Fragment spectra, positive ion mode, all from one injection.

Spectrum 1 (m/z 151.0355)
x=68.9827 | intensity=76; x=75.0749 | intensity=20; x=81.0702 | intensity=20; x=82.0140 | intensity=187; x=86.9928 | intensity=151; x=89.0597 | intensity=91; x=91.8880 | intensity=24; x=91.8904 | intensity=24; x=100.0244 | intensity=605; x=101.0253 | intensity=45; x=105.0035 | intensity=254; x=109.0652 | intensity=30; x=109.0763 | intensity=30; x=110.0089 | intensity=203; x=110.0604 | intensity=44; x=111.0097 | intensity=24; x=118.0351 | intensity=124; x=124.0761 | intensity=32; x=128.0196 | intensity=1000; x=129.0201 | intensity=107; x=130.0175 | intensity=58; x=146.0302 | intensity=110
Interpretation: Reads as magnesium adduct ion (MgC5H7N2O2+). (p = 0.79). RT = 5.2 min

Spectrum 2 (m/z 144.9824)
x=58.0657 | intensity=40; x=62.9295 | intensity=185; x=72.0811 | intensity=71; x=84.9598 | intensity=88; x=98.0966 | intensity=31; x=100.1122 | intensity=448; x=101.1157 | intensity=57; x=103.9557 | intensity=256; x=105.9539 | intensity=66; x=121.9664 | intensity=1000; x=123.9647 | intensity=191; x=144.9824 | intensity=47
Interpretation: Likely inorganic or metal-containing ion. (p = 0.80). RT = 5.2 min

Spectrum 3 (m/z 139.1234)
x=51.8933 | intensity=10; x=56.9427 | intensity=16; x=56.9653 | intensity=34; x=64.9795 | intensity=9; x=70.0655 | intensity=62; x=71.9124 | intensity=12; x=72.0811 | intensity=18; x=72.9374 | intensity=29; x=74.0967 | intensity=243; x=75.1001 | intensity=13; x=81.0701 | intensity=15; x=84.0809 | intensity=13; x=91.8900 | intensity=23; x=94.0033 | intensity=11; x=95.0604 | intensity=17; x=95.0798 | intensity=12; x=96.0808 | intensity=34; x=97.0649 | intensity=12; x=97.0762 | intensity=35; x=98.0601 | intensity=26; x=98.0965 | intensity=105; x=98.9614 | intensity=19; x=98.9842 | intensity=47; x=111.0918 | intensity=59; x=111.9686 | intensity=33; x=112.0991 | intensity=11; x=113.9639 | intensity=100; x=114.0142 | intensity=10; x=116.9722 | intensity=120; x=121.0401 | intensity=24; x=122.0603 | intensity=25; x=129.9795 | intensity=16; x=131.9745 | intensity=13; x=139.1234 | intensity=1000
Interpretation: Ion formula probably C8H15N2+. The call may need more than this one scan. (p = 0.78). RT = 5.2 min

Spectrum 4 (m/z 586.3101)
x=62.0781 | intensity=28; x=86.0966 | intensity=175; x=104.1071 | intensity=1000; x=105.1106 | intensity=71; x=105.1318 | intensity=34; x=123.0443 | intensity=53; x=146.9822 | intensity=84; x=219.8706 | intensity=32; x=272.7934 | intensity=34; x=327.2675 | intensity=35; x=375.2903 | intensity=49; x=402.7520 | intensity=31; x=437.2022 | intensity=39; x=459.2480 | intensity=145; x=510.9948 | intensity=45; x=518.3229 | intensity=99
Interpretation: By mass alone: 123.0443 C7H7O2+, 104.1071 C5H14NO+, 86.0966 C5H12N+. Possible markers: 104.1071 (choline), 86.0966 (leucine or isoleucine immonium). RT = 5.3 min

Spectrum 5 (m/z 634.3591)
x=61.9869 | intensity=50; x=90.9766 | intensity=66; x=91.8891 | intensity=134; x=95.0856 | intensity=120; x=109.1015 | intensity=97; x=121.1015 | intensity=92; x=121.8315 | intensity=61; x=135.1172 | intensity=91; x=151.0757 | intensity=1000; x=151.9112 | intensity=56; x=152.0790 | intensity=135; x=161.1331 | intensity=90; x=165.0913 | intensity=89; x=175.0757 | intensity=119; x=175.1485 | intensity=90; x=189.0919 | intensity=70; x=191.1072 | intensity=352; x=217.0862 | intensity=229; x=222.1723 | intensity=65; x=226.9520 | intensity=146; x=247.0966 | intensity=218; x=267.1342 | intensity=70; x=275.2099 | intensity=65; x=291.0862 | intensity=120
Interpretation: Ion formula probably C34H52NO10+. (p = 0.83). RT = 5.3 min

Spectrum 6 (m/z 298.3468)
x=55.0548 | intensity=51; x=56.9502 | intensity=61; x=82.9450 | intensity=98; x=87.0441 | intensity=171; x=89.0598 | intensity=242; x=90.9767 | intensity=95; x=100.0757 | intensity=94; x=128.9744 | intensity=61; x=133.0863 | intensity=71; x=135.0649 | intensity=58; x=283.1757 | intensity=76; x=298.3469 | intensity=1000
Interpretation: Ion formula probably C20H44N+. RT = 5.3 min

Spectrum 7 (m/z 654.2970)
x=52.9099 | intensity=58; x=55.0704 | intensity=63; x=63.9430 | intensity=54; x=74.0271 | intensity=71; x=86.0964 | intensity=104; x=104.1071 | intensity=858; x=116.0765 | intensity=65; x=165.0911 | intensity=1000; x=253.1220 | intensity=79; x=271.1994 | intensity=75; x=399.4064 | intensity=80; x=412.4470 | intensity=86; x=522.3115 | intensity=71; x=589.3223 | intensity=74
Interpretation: By mass alone: 104.1071 C5H14NO+, 86.0964 C5H12N+. Possible markers: 104.1071 (choline). RT = 5.3 min

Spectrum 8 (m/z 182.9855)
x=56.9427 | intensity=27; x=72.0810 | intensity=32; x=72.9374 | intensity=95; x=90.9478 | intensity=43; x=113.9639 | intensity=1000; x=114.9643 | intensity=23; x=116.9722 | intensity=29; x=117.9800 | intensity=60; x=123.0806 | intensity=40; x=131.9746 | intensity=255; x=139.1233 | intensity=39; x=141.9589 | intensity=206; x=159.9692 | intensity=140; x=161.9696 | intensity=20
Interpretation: Likely inorganic or metal-containing ion. (p = 0.80). RT = 5.3 min

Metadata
Source: Mus musculus
MS platform: Q Exactive
Material: feces
Treatment: mono-colonized with Prevotella stercorea
Dataset: Mono-Colonized GF Reporter Mice
Tags: Germ-free, Mouse
Accession: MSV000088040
